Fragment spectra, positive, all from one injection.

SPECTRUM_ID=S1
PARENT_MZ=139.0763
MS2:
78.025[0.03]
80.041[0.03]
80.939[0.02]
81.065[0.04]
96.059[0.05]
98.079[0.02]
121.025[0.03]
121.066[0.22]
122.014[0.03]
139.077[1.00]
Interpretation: Neutral losses: H2O to 121.066. Ranked ion formulas (unconfirmed): C8H11O2+ 0.56. Top candidate: [M+H]+ of C8H10O2. RT = 9.3 min

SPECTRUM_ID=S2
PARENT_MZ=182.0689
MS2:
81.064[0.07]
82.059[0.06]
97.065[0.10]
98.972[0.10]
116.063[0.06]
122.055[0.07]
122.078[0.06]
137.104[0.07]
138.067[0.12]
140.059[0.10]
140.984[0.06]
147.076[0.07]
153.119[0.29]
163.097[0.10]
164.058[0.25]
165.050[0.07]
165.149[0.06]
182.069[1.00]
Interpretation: Neutral losses: H2O to 164.058. RT = 9.3 min

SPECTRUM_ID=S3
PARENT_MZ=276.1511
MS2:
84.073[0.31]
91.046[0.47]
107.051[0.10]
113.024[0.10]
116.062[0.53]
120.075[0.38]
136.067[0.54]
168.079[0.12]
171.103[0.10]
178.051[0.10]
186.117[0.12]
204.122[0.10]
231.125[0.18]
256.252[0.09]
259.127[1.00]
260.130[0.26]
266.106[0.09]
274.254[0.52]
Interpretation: Not annotated. RT = 9.4 min

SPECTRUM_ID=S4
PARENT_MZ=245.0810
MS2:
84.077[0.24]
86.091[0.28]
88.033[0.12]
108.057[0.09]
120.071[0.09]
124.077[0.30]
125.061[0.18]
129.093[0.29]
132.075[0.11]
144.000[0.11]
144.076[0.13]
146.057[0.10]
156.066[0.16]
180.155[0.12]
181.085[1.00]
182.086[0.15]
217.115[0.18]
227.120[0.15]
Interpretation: By mass alone: 124.077 C7H10NO+. RT = 9.4 min

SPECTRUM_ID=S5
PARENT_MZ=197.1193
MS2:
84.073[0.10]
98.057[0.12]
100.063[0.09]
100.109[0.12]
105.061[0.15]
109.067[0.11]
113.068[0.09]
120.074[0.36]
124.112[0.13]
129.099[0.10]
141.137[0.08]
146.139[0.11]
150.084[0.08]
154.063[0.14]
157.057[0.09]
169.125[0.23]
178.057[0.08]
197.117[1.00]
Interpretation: Unassigned. RT = 9.7 min

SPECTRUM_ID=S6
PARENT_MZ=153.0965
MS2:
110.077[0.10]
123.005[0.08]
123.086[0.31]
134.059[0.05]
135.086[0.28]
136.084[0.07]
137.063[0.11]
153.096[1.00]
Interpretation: Neutral losses: H2O to 135.086, CH2O to 123.086. RT = 9.9 min

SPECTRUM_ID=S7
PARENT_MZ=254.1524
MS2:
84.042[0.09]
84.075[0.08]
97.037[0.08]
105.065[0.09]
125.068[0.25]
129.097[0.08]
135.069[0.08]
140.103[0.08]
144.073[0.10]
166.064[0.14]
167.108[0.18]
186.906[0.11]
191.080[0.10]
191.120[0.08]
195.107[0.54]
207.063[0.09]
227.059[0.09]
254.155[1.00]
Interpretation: By mass alone: 105.065 C3H9N2O2+. RT = 9.9 min

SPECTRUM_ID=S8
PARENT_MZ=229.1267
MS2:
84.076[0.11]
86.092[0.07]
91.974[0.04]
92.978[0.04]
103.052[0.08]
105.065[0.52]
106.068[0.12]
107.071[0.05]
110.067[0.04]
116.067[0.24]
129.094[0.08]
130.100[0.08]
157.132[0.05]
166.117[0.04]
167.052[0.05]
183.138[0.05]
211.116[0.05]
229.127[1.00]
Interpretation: Neutral losses: H2O to 211.116. RT = 9.9 min

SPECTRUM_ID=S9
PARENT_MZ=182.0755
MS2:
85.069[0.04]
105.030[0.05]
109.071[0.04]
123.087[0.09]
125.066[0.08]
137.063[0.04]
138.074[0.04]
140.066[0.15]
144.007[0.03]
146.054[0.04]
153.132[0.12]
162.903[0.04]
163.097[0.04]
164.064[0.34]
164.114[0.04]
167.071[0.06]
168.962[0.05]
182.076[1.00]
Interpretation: Neutral losses: H2O to 164.064, 2 H2O to 146.054. RT = 9.9 min

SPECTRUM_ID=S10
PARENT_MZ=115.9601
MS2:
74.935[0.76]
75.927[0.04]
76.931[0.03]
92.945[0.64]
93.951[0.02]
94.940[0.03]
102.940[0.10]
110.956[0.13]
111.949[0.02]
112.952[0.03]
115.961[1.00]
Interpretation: Reads as inorganic or metal-containing ion. RT = 10.0 min

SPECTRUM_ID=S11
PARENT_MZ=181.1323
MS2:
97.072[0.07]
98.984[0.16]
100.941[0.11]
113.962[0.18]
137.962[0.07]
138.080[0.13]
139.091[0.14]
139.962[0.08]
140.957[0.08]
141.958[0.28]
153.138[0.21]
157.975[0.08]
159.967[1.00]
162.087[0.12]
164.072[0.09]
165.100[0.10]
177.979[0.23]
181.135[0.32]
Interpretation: Neutral losses: CO to 153.138. RT = 10.4 min

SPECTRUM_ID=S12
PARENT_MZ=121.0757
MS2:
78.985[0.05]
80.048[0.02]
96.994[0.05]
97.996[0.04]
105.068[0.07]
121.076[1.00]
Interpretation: Best ion formula, uncertain: C7H9N2+. Another ion of the same compound would help confirm this. RT = 10.9 min

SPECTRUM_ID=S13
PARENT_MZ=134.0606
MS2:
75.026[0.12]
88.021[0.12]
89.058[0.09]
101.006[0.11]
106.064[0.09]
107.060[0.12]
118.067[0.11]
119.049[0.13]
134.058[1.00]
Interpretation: C8H8NO+; most likely C8H7NO as [M+H]+. No structure assigned. RT = 11.0 min

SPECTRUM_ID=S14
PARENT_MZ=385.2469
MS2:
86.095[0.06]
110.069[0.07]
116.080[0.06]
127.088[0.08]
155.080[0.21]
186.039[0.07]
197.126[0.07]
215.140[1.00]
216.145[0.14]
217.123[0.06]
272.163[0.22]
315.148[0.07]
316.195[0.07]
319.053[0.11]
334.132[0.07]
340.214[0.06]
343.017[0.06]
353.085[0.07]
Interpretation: By mass alone: 127.088 C6H11N2O+, 116.080 C4H10N3O+, 86.095 C5H12N+. RT = 11.2 min

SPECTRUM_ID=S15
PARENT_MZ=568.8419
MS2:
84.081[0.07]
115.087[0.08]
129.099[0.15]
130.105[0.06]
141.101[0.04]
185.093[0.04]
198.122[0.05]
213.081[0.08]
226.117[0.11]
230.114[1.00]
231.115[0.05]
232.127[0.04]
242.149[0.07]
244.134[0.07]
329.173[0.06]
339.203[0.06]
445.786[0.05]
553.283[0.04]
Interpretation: By mass alone: 115.087 C5H11N2O+, 84.081 C5H10N+. RT = 11.2 min

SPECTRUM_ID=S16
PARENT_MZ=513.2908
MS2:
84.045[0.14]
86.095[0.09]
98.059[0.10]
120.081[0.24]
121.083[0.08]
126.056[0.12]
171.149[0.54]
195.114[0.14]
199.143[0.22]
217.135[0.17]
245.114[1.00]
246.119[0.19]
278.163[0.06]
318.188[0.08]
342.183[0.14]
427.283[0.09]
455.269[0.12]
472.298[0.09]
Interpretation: By mass alone: 126.056 C6H8NO2+, 120.081 C8H10N+, 86.095 C5H12N+, 84.045 C4H6NO+. Commonly read as 120.081 (phenylalanine immonium), though other structures fit. RT = 11.2 min

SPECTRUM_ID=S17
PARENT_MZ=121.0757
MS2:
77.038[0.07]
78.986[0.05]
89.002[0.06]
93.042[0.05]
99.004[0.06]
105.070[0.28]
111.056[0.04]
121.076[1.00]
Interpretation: Best ion formula, uncertain: C7H9N2+. RT = 11.3 min

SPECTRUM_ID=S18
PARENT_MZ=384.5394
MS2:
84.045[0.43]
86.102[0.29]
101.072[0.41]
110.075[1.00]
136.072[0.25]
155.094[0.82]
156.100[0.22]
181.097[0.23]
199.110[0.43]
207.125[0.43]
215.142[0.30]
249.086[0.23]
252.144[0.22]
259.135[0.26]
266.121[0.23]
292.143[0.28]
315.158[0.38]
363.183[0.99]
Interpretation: By mass alone: 101.072 C4H9N2O+, 84.045 C4H6NO+. Commonly read as 84.045 (glutamate or glutamine fragment), though other structures fit. RT = 11.6 min

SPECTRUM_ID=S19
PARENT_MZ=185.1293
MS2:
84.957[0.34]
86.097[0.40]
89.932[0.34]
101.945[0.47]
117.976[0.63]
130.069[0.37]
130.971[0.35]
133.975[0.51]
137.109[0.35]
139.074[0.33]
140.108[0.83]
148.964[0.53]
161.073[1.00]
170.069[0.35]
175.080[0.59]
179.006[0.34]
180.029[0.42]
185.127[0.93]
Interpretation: Neutral losses: CH3NO to 140.108. By mass alone: 140.108 C8H14NO+, 86.097 C5H12N+. Commonly read as 86.097 (leucine or isoleucine immonium), though other structures fit. RT = 12.3 min

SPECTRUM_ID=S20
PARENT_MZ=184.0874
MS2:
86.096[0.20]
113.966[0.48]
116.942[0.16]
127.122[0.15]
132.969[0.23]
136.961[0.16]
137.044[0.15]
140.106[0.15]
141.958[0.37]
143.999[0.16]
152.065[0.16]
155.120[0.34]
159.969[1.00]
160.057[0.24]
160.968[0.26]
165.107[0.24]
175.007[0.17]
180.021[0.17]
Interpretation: Reads as inorganic or metal-containing ion. A better scan would help confirm this. RT = 12.5 min

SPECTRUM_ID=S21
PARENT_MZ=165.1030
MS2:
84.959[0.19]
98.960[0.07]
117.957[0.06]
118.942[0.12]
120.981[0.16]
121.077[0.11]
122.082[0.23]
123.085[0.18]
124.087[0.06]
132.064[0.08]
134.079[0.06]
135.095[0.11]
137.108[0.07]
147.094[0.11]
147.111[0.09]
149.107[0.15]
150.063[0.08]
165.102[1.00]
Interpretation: Best ion formula, uncertain: C9H13N2O+. A better scan would help confirm this. RT = 12.6 min

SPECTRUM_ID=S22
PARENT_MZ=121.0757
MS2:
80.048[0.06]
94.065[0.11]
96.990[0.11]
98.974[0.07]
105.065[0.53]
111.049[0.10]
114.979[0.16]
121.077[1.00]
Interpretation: Best ion formula, uncertain: C7H9N2+. Another ion of the same compound would help confirm this. RT = 12.8 min

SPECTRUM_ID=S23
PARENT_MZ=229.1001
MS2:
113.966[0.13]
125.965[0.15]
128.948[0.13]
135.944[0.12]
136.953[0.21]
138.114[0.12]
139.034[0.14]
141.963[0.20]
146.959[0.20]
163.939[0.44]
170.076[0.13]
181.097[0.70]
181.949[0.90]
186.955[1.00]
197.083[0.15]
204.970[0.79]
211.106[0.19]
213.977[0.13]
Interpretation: Neutral losses: CH4S to 181.097. RT = 12.8 min

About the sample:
Organism listed for the study: Escherichia coli
Instrument: maXis 4G
Preparation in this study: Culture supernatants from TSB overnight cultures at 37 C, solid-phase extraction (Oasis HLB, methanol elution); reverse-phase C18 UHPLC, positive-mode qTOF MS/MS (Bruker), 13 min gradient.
Material: culture supernatant
Extract: solid-phase extraction, methanol eluate
Medium: tryptic soy broth
Study: AMG Bloom Attack
Accession: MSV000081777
